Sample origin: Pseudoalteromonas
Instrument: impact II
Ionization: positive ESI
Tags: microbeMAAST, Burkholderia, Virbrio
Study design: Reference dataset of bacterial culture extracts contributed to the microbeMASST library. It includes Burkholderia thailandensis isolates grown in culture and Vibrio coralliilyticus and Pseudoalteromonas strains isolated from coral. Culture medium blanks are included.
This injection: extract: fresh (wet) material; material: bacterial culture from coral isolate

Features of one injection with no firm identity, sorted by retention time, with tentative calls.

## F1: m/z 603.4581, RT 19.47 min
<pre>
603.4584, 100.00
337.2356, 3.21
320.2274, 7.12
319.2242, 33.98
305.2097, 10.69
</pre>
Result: Tentative composition C35H64NaO6+.
Peak assignments: m/z 319.2242 C18H32NaO3+; m/z 603.4584 C35H64NaO6+ (precursor)

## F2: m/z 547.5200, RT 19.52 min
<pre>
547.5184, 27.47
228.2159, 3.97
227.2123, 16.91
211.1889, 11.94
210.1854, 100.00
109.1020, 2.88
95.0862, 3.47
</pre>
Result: Tentative formulas, best first: C35H67N2O2+ (69% of fragment height). Assuming C35H67N2O2+: fragment formulas: 227.2123 C13H27N2O+, 210.1854 C13H24NO+.

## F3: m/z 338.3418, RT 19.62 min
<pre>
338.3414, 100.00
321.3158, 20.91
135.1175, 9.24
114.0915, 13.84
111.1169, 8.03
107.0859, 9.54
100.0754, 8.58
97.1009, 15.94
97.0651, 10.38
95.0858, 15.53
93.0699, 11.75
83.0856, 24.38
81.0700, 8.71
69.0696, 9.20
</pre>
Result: Ion C22H44NO+, likely [M+H]+ of C22H43NO; structure open. Class: Fatty Acyls.
Peak assignments: m/z 69.0696 C5H9+; m/z 81.0700 C6H9+; m/z 83.0856 C6H11+; m/z 93.0699 C7H9+; m/z 95.0858 C7H11+; m/z 97.0651 C6H9O+; m/z 97.1009 C7H13+; m/z 100.0754 C5H10NO+; m/z 107.0859 C8H11+; m/z 111.1169 C8H15+; m/z 114.0915 C6H12NO+; m/z 135.1175 C10H15+; m/z 321.3158 C22H41O+ (NH3 lost); m/z 338.3414 C22H44NO+ (precursor)

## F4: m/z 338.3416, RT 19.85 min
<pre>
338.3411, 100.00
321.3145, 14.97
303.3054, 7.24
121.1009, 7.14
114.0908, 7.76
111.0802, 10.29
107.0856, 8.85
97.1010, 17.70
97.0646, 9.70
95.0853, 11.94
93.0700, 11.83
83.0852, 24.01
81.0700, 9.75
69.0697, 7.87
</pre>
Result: Ion C22H44NO+, likely [M+H]+ of C22H43NO; structure open. Class: Fatty Acyls.
Peak assignments: m/z 69.0697 C5H9+; m/z 81.0700 C6H9+; m/z 83.0852 C6H11+; m/z 93.0700 C7H9+; m/z 95.0853 C7H11+; m/z 97.0646 C6H9O+; m/z 97.1010 C7H13+; m/z 107.0856 C8H11+; m/z 111.0802 C7H11O+; m/z 114.0908 C6H12NO+; m/z 121.1009 C9H13+; m/z 303.3054 C22H39+ (H2O + NH3 lost); m/z 321.3145 C22H41O+ (NH3 lost); m/z 338.3411 C22H44NO+ (precursor)

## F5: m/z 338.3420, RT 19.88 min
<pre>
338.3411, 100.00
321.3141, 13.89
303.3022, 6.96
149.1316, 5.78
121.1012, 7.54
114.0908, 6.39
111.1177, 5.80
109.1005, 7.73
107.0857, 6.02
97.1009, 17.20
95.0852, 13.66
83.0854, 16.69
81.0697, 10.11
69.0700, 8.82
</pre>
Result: Ion C22H44NO+, likely [M+H]+ of C22H43NO; structure open. Class: Fatty Acyls.
Peak assignments: m/z 69.0700 C5H9+; m/z 81.0697 C6H9+; m/z 83.0854 C6H11+; m/z 95.0852 C7H11+; m/z 97.1009 C7H13+; m/z 107.0857 C8H11+; m/z 109.1005 C8H13+; m/z 111.1177 C8H15+; m/z 114.0908 C6H12NO+; m/z 121.1012 C9H13+; m/z 149.1316 C11H17+ (C11H27NO lost); m/z 321.3141 C22H41O+ (NH3 lost); m/z 338.3411 C22H44NO+ (precursor)

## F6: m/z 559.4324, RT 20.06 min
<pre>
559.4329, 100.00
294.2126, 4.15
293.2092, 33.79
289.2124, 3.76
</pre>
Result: Tentative composition C33H60NaO5+.
Peak assignments: m/z 289.2124 C17H30NaO2+; m/z 293.2092 C16H30NaO3+; m/z 559.4329 C33H60NaO5+ (precursor)

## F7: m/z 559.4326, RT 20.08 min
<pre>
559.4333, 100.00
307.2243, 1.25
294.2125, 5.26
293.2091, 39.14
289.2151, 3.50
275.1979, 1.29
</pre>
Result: Tentative composition C33H60NaO5+.
Peak assignments: m/z 289.2151 C19H29O2+; m/z 293.2091 C16H30NaO3+; m/z 559.4333 C33H60NaO5+ (precursor)

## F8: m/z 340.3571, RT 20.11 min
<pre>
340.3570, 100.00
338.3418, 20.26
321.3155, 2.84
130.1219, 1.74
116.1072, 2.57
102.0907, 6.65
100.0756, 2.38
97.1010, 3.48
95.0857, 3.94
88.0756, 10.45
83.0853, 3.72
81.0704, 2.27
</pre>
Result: Composition C22H46NO+; not identified further. Class: Fatty Acyls.
Peak assignments: m/z 81.0704 C6H9+; m/z 83.0853 C6H11+; m/z 88.0756 C4H10NO+; m/z 95.0857 C7H11+; m/z 97.1010 C7H13+; m/z 100.0756 C5H10NO+; m/z 102.0907 C5H12NO+; m/z 116.1072 C6H14NO+; m/z 130.1219 C7H16NO+; m/z 340.3570 C22H46NO+ (precursor)

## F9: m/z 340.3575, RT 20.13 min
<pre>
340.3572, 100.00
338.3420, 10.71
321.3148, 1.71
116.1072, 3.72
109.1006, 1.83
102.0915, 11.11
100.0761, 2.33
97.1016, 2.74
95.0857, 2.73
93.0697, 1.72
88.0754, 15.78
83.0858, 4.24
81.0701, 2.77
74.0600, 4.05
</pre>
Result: [M+H]+ of C22H45NO; probably Docosanamide, CCCCCCCCCCCCCCCCCCCCCC(N)=O or a near isomer. Class: Fatty Acyls.
Possible structures for C22H45NO [M+H]+ (probability): Docosanamide, CCCCCCCCCCCCCCCCCCCCCC(N)=O (0.70); something else (0.30)
Peak assignments: m/z 74.0600 C3H8NO+; m/z 81.0701 C6H9+; m/z 83.0858 C6H11+; m/z 88.0754 C4H10NO+; m/z 93.0697 C7H9+; m/z 95.0857 C7H11+; m/z 97.1016 C7H13+; m/z 100.0761 C5H10NO+; m/z 102.0915 C5H12NO+; m/z 109.1006 C8H13+; m/z 116.1072 C6H14NO+; m/z 340.3572 C22H46NO+ (precursor)

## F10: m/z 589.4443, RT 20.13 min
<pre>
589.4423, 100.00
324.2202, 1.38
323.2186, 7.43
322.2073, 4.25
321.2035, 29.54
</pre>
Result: Ion C34H62NaO6+, likely [M+Na]+ of C34H62O6; structure open. Another ion of the same compound would help confirm this.
Peak assignments: m/z 321.2035 C17H30NaO4+; m/z 323.2186 C17H32NaO4+; m/z 589.4423 C34H62NaO6+ (precursor)

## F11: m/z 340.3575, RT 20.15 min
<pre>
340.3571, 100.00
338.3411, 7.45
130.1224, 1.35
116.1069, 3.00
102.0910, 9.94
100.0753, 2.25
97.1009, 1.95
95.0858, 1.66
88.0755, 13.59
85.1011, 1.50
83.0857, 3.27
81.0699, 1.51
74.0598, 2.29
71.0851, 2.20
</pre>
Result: [M+H]+ of C22H45NO; probably Docosanamide, CCCCCCCCCCCCCCCCCCCCCC(N)=O or a near isomer. Class: Fatty Acyls.
Possible structures for C22H45NO [M+H]+ (probability): Docosanamide, CCCCCCCCCCCCCCCCCCCCCC(N)=O (0.70); something else (0.30)
Peak assignments: m/z 71.0851 C5H11+; m/z 74.0598 C3H8NO+; m/z 81.0699 C6H9+; m/z 83.0857 C6H11+; m/z 85.1011 C6H13+; m/z 88.0755 C4H10NO+; m/z 95.0858 C7H11+; m/z 97.1009 C7H13+; m/z 100.0753 C5H10NO+; m/z 102.0910 C5H12NO+; m/z 116.1069 C6H14NO+; m/z 130.1224 C7H16NO+; m/z 340.3571 C22H46NO+ (precursor)

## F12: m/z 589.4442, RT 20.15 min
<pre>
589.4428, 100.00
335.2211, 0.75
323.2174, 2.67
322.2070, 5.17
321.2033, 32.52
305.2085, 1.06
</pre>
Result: Ion C34H62NaO6+, likely [M+Na]+ of C34H62O6; structure open. Another ion of the same compound would help confirm this.
Peak assignments: m/z 321.2033 C17H30NaO4+; m/z 589.4428 C34H62NaO6+ (precursor)

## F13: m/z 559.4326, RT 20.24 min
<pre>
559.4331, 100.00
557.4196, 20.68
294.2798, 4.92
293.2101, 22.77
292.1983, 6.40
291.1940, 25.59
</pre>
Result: Ion C33H60NaO5+, likely [M+Na]+ of C33H60O5; structure open.
Peak assignments: m/z 293.2101 C18H29O3+; m/z 559.4331 C33H60NaO5+ (precursor)

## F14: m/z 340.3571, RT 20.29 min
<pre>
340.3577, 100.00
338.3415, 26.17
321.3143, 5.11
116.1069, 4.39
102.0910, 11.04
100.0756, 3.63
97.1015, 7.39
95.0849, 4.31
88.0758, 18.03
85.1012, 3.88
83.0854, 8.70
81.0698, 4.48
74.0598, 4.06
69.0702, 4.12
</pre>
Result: Composition C22H46NO+; not identified further. Class: Fatty Acyls.
Peak assignments: m/z 69.0702 C5H9+; m/z 74.0598 C3H8NO+; m/z 81.0698 C6H9+; m/z 83.0854 C6H11+; m/z 85.1012 C6H13+; m/z 88.0758 C4H10NO+; m/z 95.0849 C7H11+; m/z 97.1015 C7H13+; m/z 100.0756 C5H10NO+; m/z 102.0910 C5H12NO+; m/z 116.1069 C6H14NO+; m/z 340.3577 C22H46NO+ (precursor)

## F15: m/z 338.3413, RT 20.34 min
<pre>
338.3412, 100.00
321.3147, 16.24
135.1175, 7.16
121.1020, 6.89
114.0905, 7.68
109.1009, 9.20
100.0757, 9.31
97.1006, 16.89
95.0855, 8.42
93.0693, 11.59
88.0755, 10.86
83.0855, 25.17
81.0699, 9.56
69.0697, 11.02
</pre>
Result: A weak lead: FA 22:1 amide, C22H43NO, [M+H]+.
Peak assignments: m/z 69.0697 C5H9+; m/z 81.0699 C6H9+; m/z 83.0855 C6H11+; m/z 88.0755 C4H10NO+; m/z 93.0693 C7H9+; m/z 95.0855 C7H11+; m/z 97.1006 C7H13+; m/z 100.0757 C5H10NO+; m/z 109.1009 C8H13+; m/z 114.0905 C6H12NO+; m/z 121.1020 C9H13+; m/z 135.1175 C10H15+; m/z 321.3147 C22H41O+ (NH3 lost); m/z 338.3412 C22H44NO+ (precursor)
